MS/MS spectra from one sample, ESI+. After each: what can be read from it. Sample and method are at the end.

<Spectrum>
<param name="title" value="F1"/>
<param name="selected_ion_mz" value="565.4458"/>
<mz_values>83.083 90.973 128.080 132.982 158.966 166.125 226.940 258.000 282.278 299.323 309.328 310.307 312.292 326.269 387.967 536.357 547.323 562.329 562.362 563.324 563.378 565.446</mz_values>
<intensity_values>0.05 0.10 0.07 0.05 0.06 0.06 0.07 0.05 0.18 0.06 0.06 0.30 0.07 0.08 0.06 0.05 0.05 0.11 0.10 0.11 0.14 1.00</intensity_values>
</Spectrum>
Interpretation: Tentative composition C32H62NaO6+. This ion alone may not settle the call. RT = 9.7 min

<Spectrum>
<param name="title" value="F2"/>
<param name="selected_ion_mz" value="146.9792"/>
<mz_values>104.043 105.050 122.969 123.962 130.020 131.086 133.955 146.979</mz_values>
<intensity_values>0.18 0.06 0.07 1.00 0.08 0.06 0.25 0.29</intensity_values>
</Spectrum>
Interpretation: Likely inorganic or metal-containing ion. RT = 9.9 min

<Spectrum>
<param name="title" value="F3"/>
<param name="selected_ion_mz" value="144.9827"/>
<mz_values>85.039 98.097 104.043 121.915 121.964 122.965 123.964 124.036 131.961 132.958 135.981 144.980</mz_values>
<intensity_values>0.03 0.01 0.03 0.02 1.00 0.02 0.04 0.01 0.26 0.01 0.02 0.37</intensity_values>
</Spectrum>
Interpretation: Likely inorganic or metal-containing ion. RT = 10.2 min

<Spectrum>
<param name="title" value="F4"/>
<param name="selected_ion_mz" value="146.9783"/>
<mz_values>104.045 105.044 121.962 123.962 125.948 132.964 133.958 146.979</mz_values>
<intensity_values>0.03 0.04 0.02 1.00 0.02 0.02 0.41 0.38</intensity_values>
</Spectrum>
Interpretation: Likely inorganic or metal-containing ion. RT = 10.0 min

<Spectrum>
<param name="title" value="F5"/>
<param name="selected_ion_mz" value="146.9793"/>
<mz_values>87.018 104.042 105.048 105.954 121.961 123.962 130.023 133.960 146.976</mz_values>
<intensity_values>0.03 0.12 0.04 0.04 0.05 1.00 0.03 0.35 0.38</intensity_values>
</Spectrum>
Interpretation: Likely inorganic or metal-containing ion. RT = 10.1 min

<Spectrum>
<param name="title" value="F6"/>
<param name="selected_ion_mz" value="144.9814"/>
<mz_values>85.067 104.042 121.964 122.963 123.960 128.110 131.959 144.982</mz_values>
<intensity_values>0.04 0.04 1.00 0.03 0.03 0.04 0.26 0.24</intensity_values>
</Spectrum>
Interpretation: Likely inorganic or metal-containing ion. RT = 9.7 min

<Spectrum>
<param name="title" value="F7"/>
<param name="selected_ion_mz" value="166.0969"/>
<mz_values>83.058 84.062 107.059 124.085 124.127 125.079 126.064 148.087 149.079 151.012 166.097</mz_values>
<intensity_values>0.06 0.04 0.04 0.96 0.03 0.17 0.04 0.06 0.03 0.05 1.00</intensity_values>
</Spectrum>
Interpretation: Composition C8H12N3O+; not identified further. A better scan would help confirm this. RT = 10.1 min

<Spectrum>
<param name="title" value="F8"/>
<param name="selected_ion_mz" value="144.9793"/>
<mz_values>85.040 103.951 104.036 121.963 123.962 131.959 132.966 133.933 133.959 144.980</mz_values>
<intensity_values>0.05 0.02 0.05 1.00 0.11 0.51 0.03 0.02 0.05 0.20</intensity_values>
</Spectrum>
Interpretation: Likely inorganic or metal-containing ion. RT = 10.0 min

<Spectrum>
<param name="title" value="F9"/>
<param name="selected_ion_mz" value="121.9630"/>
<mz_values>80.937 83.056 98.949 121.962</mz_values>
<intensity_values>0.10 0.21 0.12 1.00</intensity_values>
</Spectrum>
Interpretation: Likely inorganic or metal-containing ion. A better scan would help confirm this. RT = 10.1 min

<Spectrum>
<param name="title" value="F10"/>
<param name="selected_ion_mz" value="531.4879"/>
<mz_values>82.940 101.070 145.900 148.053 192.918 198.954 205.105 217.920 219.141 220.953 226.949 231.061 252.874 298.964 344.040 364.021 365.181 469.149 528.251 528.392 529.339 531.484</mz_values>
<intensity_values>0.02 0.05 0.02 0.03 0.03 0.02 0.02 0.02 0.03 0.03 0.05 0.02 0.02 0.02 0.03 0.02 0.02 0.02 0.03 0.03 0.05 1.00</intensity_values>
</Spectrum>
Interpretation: Tentative composition C32H64N2NaO2+. This ion alone may not settle the call. RT = 9.7 min

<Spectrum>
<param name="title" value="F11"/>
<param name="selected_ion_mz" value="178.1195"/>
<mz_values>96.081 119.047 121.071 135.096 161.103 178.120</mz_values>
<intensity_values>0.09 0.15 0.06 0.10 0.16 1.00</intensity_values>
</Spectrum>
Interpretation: Tentative composition C9H17NNaO+. A better scan would help confirm this. RT = 9.9 min

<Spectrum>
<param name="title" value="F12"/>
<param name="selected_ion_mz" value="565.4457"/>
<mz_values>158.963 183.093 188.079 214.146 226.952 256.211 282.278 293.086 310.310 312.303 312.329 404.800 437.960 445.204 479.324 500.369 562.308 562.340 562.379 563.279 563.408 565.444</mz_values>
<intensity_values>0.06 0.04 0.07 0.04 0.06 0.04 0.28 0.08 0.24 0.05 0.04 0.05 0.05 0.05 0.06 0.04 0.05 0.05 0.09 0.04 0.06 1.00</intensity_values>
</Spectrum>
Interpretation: Tentative composition C32H62NaO6+. This ion alone may not settle the call. RT = 9.7 min

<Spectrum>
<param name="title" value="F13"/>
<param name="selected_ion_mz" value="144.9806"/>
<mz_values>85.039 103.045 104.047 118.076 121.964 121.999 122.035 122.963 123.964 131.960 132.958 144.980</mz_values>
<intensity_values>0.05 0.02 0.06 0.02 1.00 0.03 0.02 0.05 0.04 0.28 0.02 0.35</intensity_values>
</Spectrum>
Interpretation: Likely inorganic or metal-containing ion. RT = 10.0 min

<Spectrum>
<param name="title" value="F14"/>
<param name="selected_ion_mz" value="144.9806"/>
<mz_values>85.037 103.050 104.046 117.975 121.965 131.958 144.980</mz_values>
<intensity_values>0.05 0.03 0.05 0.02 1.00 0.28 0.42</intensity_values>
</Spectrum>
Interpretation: Tentative composition C2H7ClO3P+. A better scan would help confirm this. Much of the strong signal is not assigned to this ion. RT = 9.8 min

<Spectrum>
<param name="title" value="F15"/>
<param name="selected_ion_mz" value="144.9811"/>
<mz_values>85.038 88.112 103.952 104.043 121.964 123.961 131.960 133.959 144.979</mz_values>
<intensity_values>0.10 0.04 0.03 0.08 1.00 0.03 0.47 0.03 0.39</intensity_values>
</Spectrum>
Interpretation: Likely inorganic or metal-containing ion. RT = 9.8 min

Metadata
Source: Homo sapiens
Mass spectrometer: maXis impact HD
Material: stool (fecal swab)
Extract: 90% ethanol-water
Method: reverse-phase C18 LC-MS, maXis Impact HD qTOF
Project: American Gut Phase 1 - Metabolomics
Tags: human, stool, fecal, metabolome
